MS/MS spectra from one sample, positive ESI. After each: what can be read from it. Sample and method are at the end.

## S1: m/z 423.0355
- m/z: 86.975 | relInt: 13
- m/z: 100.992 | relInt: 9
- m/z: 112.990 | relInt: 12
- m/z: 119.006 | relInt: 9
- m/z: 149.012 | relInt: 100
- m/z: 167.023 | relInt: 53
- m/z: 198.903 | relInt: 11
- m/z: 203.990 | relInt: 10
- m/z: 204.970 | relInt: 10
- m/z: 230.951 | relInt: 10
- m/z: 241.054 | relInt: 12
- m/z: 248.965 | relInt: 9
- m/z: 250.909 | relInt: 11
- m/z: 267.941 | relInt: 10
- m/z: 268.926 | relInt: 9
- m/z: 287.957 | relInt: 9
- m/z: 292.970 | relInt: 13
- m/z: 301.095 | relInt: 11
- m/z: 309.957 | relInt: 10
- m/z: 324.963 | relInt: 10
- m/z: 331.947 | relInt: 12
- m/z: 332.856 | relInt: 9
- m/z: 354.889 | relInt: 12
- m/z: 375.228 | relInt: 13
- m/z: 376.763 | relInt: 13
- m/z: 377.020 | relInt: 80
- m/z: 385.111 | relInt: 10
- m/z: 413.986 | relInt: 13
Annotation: Ranked ion formulas (unconfirmed): C13H17N2O10P2+ 0.24. Observed at 1.8 min.

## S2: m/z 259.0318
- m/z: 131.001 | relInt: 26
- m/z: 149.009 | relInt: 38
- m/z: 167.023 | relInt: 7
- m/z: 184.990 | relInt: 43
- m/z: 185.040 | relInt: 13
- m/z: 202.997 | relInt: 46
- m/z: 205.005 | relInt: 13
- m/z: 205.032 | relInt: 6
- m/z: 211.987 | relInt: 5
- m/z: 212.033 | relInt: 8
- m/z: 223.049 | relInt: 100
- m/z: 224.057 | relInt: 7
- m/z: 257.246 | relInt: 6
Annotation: Reads as metal adduct ion. Estimated probability 0.68. Observed at 2.0 min.

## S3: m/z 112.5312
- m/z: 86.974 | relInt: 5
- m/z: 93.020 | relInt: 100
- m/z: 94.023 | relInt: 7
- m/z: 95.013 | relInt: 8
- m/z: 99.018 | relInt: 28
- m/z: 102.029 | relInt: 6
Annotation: No annotation. Observed at 2.3 min.

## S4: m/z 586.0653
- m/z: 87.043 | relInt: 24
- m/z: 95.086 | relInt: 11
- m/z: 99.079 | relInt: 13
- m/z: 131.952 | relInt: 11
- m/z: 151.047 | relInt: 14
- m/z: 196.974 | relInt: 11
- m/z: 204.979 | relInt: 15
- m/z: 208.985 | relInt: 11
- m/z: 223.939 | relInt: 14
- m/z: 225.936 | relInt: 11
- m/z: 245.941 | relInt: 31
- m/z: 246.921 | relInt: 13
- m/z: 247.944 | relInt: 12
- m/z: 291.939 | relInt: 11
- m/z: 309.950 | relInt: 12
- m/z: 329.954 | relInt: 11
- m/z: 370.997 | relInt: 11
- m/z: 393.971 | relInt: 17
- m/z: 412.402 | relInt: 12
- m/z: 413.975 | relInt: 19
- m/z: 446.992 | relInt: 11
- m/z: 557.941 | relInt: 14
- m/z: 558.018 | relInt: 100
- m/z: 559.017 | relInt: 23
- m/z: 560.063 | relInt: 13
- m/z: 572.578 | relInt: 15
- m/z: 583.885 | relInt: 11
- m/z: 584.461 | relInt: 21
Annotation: Low-mass fragments fit 95.086 C7H11+. Observed at 8.8 min.

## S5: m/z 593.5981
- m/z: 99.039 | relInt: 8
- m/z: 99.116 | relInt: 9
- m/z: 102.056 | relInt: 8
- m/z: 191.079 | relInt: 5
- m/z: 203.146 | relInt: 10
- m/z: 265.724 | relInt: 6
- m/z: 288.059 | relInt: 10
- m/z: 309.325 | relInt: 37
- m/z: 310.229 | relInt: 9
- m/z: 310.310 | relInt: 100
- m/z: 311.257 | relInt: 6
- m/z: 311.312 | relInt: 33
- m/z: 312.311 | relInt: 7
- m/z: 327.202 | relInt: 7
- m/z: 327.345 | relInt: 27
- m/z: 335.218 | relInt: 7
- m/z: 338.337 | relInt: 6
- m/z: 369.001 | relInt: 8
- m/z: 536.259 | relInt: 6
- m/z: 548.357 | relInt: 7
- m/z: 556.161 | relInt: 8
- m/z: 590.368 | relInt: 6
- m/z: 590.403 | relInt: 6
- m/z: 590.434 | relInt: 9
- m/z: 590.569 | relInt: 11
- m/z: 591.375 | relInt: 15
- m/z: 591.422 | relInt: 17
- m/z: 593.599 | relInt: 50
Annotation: Fragment formulas: 310.310 C20H40NO+, 309.325 C20H41N2+, 99.116 C7H15+. Tentative composition C38H77N2O2+. Class: Fatty Acyls. Estimated probability 0.63. Observed at 10.5 min.
Candidates for C38H76N2O2 [M+H]+, with the chance of each: 0.48 CCCCCCCCCCCCCCCCCC(=O)NCCNC(=O)CCCCCCCCCCCCCCCCC; 0.52 something else

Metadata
MS platform: maXis
Study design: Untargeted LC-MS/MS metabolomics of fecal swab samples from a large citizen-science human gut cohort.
Run details: run type: blank
Study: AmericanGut3K dataset
